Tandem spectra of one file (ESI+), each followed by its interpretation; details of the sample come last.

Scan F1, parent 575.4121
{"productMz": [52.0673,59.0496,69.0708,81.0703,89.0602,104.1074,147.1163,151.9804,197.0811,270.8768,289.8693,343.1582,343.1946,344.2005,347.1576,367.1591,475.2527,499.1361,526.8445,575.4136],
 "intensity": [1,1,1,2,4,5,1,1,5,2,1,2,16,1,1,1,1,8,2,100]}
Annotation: Fragments with one fitting formula: 104.1074 C5H14NO+, 89.0602 C4H9O2+, 81.0703 C6H9+, 59.0496 C3H7O+. Often a marker: 104.1074 (choline), 89.0602 (polyethylene glycol unit); isomers are possible. No confident formula. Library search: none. Observed at 25.7 min.

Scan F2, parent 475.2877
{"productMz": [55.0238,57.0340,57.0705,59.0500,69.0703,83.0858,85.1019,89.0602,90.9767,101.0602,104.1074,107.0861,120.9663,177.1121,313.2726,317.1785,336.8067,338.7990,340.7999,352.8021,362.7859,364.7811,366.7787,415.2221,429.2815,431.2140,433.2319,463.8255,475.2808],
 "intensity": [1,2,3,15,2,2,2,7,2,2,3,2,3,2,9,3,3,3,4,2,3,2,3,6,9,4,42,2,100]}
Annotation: Fragments with one fitting formula: 104.1074 C5H14NO+, 101.0602 C5H9O2+, 89.0602 C4H9O2+, 57.0705 C4H9+. Often a marker: 89.0602 (polyethylene glycol unit); isomers are possible. No confident formula. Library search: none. Observed at 25.7 min.

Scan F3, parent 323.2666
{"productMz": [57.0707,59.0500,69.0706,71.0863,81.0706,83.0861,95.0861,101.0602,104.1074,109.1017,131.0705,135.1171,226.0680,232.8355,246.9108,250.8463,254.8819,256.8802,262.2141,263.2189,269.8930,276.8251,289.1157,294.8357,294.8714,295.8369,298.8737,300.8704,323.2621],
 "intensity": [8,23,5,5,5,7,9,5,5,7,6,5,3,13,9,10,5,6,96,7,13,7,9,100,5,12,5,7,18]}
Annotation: Fragments with one fitting formula: 109.1017 C8H13+, 101.0602 C5H9O2+, 95.0861 C7H11+, 83.0861 C6H11+, 81.0706 C6H9+, 69.0706 C5H9+. No confident formula. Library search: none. Observed at 25.7 min.

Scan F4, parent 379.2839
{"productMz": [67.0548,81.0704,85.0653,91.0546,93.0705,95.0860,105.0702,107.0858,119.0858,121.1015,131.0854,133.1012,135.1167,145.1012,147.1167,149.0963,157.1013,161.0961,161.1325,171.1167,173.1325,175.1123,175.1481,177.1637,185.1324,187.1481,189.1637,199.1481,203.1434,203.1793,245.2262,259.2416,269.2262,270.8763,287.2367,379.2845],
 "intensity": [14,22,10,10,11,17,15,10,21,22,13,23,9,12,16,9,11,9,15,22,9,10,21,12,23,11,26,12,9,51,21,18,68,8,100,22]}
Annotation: The ion is C23H39O4+. Likely class: Glycerolipids. Confidence 1.00. Observed at 25.7 min.
Peak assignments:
- 379.2845: C23H39O4+ (precursor)
- 245.2262: C18H29+
- 203.1793: C15H23+
- 203.1434: C14H19O+
- 199.1481: C15H19+
- 189.1637: C14H21+
- 187.1481: C14H19+
- 185.1324: C14H17+
- 177.1637: C13H21+
- 175.1481: C13H19+
- 175.1123: C12H15O+
- 173.1325: C13H17+
- 171.1167: C13H15+
- 161.1325: C12H17+
- 161.0961: C11H13O+
- 157.1013: C12H13+
- 149.0963: C10H13O+
- 147.1167: C11H15+
- 145.1012: C11H13+
- 135.1167: C10H15+
- 133.1012: C10H13+
- 131.0854: C10H11+
- 121.1015: C9H13+
- 119.0858: C9H11+
- 107.0858: C8H11+
- 105.0702: C8H9+
- 95.0860: C7H11+
- 93.0705: C7H9+
- 91.0546: C7H7+
- 85.0653: C5H9O+
- 81.0704: C6H9+
- 67.0548: C5H7+

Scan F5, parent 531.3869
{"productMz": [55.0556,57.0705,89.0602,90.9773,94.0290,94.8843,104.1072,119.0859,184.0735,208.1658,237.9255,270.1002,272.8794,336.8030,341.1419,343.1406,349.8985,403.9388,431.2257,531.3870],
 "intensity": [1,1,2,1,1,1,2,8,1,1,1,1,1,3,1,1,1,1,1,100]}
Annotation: Tentative composition C27H56NaO8+. A better scan would help confirm this. Observed at 25.7 min.

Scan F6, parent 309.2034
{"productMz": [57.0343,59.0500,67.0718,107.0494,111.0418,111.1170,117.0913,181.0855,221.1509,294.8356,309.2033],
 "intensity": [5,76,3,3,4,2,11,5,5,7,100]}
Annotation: [M+Na]+ of C16H30O4; best candidate, uncertain: 2,2,4-Trimethyl-1,3-pentadienol diisobutyrate, CC(C)C(=O)OCC(C)(C)C(OC(=O)C(C)C)C(C)C. Confidence 0.52. Observed at 25.8 min.
Peak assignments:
- 309.2033: C16H30NaO4+ (precursor)
- 221.1509: C12H22NaO2+ (loss of C4H8O2)
- 117.0913: C6H13O2+
- 111.0418: C4H8NaO2+
- 59.0500: C3H7O+
- 57.0343: C3H5O+
Chance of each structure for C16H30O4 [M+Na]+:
- 2,2,4-Trimethyl-1,3-pentadienol diisobutyrate, CC(C)C(=O)OCC(C)(C)C(OC(=O)C(C)C)C(C)C: 0.52
- none of these: 0.48

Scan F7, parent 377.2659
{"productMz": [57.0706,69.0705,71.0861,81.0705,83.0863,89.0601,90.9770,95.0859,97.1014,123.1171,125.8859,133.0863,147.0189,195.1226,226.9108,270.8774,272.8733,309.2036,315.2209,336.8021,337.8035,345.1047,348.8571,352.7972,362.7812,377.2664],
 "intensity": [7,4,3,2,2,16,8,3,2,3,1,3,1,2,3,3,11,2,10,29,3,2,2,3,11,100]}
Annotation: Fragments with one fitting formula: 133.0863 C6H13O3+, 123.1171 C9H15+, 97.1014 C7H13+, 95.0859 C7H11+, 89.0601 C4H9O2+, 83.0863 C6H11+, 81.0705 C6H9+, 71.0861 C5H11+, 69.0705 C5H9+. Often a marker: 89.0601 (polyethylene glycol unit); isomers are possible. No confident formula. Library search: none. Observed at 25.6 min.

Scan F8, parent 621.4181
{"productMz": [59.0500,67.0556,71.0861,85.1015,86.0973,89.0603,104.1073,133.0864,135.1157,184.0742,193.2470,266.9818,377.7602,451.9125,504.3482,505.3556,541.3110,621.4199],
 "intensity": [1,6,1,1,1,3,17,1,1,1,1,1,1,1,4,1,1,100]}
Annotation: The ion is C30H62NaO11+. Another ion of the same compound would help confirm this. Observed at 25.7 min.

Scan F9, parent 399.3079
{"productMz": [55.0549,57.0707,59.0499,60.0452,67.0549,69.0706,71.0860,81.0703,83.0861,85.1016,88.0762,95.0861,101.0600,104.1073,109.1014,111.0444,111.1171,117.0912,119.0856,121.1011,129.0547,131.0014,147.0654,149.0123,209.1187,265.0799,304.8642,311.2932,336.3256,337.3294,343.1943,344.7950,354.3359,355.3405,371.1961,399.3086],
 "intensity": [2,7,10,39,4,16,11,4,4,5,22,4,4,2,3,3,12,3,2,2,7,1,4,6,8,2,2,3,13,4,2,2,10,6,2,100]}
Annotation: Fragments with one fitting formula: 129.0547 C6H9O3+, 117.0912 C6H13O2+, 111.1171 C8H15+, 111.0444 C6H7O2+, 109.1014 C8H13+, 101.0600 C5H9O2+, 95.0861 C7H11+, 88.0762 C4H10NO+, 85.1016 C6H13+, 83.0861 C6H11+, 81.0703 C6H9+, 71.0860 C5H11+, 69.0706 C5H9+, 67.0549 C5H7+. No confident formula. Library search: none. Observed at 25.8 min.

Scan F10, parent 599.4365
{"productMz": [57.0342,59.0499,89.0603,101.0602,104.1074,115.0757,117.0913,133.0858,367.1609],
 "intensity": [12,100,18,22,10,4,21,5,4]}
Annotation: Tentatively CC(O)COC(C)COC(C)COC(C)COC(C)COCC(C)OCC(C)OCC(C)OCC(C)OCC(C)O or a related isomer (C30H62O11, [M+H]+). Likely class: Organooxygen compounds. Confidence 0.52. Observed at 25.6 min.
Peak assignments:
- 133.0858: C6H13O3+
- 117.0913: C6H13O2+
- 101.0602: C5H9O2+
- 89.0603: C4H9O2+
- 59.0499: C3H7O+
- 57.0342: C3H5O+
Chance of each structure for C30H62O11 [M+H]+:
- PPG (10), CC(O)COC(C)COC(C)COC(C)COC(C)COC(C)COC(C)COC(C)COC(C)COC(C)CO: 0.30
- CC(O)COC(C)COC(C)COC(C)COC(C)COCC(C)OCC(C)OCC(C)OCC(C)OCC(C)O: 0.13
- none of these: 0.57

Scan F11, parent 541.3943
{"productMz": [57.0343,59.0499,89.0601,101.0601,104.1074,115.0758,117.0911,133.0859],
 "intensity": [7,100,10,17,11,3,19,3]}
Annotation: [M+H]+ of C27H56O10; best candidate, uncertain: PPG (9), CC(O)COC(C)COC(C)COC(C)COC(C)COC(C)COC(C)COC(C)COC(C)CO. Likely class: Organooxygen compounds. Confidence 0.62. Observed at 25.7 min.
Peak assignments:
- 117.0911: C6H13O2+
- 101.0601: C5H9O2+
- 89.0601: C4H9O2+
- 59.0499: C3H7O+
- 57.0343: C3H5O+
Chance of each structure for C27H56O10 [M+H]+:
- PPG (9), CC(O)COC(C)COC(C)COC(C)COC(C)COC(C)COC(C)COC(C)COC(C)CO: 0.62
- none of these: 0.38

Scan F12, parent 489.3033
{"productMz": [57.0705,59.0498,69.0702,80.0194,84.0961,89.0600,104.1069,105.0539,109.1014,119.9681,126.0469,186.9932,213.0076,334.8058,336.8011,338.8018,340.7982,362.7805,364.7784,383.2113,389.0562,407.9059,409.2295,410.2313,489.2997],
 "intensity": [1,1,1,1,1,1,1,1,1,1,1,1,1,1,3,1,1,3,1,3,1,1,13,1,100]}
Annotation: Fragments with one fitting formula: 109.1014 C8H13+, 104.1069 C5H14NO+, 89.0600 C4H9O2+, 69.0702 C5H9+, 59.0498 C3H7O+, 57.0705 C4H9+. No confident formula. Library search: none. Observed at 25.6 min.

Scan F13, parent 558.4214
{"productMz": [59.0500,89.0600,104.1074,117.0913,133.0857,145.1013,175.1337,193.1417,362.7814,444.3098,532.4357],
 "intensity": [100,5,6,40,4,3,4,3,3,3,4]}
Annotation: [M+NH4]+ of C27H56O10; best candidate, uncertain: PPG (9), CC(O)COC(C)COC(C)COC(C)COC(C)COC(C)COC(C)COC(C)COC(C)CO. Likely class: Organooxygen compounds. Confidence 0.57. Observed at 25.6 min.
Peak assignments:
- 175.1337: C9H19O3+
- 117.0913: C6H13O2+
- 89.0600: C4H9O2+
- 59.0500: C3H7O+
Chance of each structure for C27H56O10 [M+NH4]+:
- PPG (9), CC(O)COC(C)COC(C)COC(C)COC(C)COC(C)COC(C)COC(C)COC(C)CO: 0.57
- none of these: 0.43

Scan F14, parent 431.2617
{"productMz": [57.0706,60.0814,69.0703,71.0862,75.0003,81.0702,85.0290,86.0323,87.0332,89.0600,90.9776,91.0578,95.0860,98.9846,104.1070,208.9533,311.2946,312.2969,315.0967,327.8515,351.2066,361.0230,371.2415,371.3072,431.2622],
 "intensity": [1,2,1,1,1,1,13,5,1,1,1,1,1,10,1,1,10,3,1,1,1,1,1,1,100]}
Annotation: Tentative composition C20H40NaO8+. Another ion of the same compound would help confirm this. Confidence 0.85. Observed at 25.6 min.
Peak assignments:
- 431.2622: C20H40NaO8+ (precursor)
- 371.2415: C18H36NaO6+ (loss of C2H4O2)
- 95.0860: C7H11+
- 85.0290: C4H5O2+
- 81.0702: C6H9+
- 71.0862: C5H11+
- 69.0703: C5H9+
- 57.0706: C4H9+

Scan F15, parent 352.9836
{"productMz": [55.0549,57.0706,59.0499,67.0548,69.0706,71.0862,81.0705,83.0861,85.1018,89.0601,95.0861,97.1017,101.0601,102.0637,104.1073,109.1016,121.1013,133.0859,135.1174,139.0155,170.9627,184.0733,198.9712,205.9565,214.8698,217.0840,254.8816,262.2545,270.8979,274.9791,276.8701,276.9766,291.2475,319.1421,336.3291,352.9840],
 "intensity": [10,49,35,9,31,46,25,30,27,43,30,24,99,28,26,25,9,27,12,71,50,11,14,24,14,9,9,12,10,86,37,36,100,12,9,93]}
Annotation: Fragments with one fitting formula: 135.1174 C10H15+, 133.0859 C6H13O3+, 121.1013 C9H13+, 109.1016 C8H13+, 104.1073 C5H14NO+, 101.0601 C5H9O2+, 97.1017 C7H13+, 95.0861 C7H11+, 89.0601 C4H9O2+, 85.1018 C6H13+, 83.0861 C6H11+, 81.0705 C6H9+, 71.0862 C5H11+, 69.0706 C5H9+, 67.0548 C5H7+, 59.0499 C3H7O+, 55.0549 C4H7+. Often a marker: 133.0859 (polyethylene glycol unit), 104.1073 (choline), 89.0601 (polyethylene glycol unit); isomers are possible. No confident formula. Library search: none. Observed at 25.7 min.

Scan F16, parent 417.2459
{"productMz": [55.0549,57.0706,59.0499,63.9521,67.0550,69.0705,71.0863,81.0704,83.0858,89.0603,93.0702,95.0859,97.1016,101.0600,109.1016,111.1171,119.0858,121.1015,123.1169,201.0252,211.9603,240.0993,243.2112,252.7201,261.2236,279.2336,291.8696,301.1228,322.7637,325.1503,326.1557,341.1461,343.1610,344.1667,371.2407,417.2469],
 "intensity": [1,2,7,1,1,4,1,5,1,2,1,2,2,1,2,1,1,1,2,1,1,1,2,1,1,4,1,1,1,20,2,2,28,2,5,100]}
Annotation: Mass differences fit CH2O2 to 371.2407. Fragments with one fitting formula: 123.1169 C9H15+, 121.1015 C9H13+, 111.1171 C8H15+, 109.1016 C8H13+, 101.0600 C5H9O2+, 97.1016 C7H13+, 95.0859 C7H11+, 89.0603 C4H9O2+, 81.0704 C6H9+, 69.0705 C5H9+, 57.0706 C4H9+. No confident formula. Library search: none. Observed at 25.6 min.

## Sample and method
Organism: Vulcanidas insolatus
Acquired on: Q Exactive
Preparation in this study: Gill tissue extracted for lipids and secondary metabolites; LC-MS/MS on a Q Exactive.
Sample metadata: material: gill tissue
Dataset: Bathymodiolus comp
MassIVE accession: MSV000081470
